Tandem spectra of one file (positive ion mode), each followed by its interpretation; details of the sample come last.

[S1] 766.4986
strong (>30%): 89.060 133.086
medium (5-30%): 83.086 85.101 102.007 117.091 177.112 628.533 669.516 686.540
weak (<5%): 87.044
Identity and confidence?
Losses from the precursor: SO3 to 686.540. Fragments with one fitting formula: 133.086 C6H13O3+, 117.091 C6H13O2+, 89.060 C4H9O2+, 85.101 C6H13+, 83.086 C6H11+. Eluted at 7.5 min.

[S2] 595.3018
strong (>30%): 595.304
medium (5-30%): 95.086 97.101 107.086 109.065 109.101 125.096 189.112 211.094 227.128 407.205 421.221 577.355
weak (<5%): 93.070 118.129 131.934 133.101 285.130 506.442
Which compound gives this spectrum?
Fragments with one fitting formula: 133.101 C10H13+, 125.096 C8H13O+, 109.101 C8H13+, 107.086 C8H11+, 97.101 C7H13+, 95.086 C7H11+, 93.070 C7H9+. Eluted at 5.4 min.

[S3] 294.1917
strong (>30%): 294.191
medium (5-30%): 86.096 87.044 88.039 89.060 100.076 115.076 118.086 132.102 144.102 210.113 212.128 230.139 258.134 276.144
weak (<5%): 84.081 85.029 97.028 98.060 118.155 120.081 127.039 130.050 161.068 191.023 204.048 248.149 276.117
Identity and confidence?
Losses from the precursor: C2H6O to 248.149. Fragments with one fitting formula: 144.102 C7H14NO2+, 132.102 C6H14NO2+, 118.086 C5H12NO2+, 115.076 C6H11O2+, 100.076 C5H10NO+, 89.060 C4H9O2+, 88.039 C3H6NO2+, 87.044 C4H7O2+, 86.096 C5H12N+, 85.029 C4H5O2+, 84.081 C5H10N+. Eluted at 0.5 min.

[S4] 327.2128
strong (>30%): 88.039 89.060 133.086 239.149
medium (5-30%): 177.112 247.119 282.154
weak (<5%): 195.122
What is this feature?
C13H31N2O7+; most likely C13H27NO7 as [M+NH4]+. No structure assigned. Eluted at 1.4 min.
Fragment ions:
- 88.039: C3H6NO2+
- 89.060: C4H9O2+
- 133.086: C6H13O3+ loss of C7H18N2O4
- 177.112: C8H17O4+ loss of C5H14N2O3
- 195.122: C8H19O5+ loss of C5H12N2O2
- 239.149: C10H23O6+ loss of C3H8N2O
- 282.154: C11H24NO7+ loss of C2H7N

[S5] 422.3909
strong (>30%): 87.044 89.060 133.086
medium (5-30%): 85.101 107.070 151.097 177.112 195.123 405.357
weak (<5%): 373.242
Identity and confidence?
Fragments with one fitting formula: 133.086 C6H13O3+, 107.070 C4H11O3+, 89.060 C4H9O2+, 87.044 C4H7O2+, 85.101 C6H13+. Eluted at 7.3 min.

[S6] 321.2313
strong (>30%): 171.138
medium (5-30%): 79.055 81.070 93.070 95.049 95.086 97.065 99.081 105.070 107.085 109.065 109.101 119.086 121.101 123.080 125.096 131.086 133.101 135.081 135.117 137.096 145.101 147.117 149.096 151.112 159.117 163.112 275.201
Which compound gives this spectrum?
Fragments with one fitting formula: 171.138 C10H19O2+, 159.117 C12H15+, 147.117 C11H15+, 145.101 C11H13+, 135.117 C10H15+, 133.101 C10H13+, 131.086 C10H11+, 121.101 C9H13+, 119.086 C9H11+, 109.101 C8H13+, 109.065 C7H9O+, 107.085 C8H11+, 105.070 C8H9+, 99.081 C6H11O+, 97.065 C6H9O+, 95.086 C7H11+, 95.049 C6H7O+, 93.070 C7H9+, 81.070 C6H9+, 79.055 C6H7+. Eluted at 4.9 min.

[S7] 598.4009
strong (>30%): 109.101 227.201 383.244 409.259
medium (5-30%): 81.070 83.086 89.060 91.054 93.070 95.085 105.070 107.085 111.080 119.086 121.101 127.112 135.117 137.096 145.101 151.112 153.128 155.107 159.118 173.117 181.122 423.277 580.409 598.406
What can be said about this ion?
Fragments with one fitting formula: 155.107 C9H15O2+, 153.128 C10H17O+, 151.112 C10H15O+, 145.101 C11H13+, 137.096 C9H13O+, 135.117 C10H15+, 121.101 C9H13+, 119.086 C9H11+, 109.101 C8H13+, 107.085 C8H11+, 105.070 C8H9+, 95.085 C7H11+, 93.070 C7H9+, 91.054 C7H7+, 89.060 C4H9O2+, 83.086 C6H11+, 81.070 C6H9+. Formula candidates: C29H62NO7P2+ (97% of fragment height). Eluted at 6.7 min.

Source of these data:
Study organism: Homo sapiens
Instrument: Q Exactive
Extract: ethanol
Material: surface swab
Setting: house
Dataset: Homechem LCMS data
Keywords: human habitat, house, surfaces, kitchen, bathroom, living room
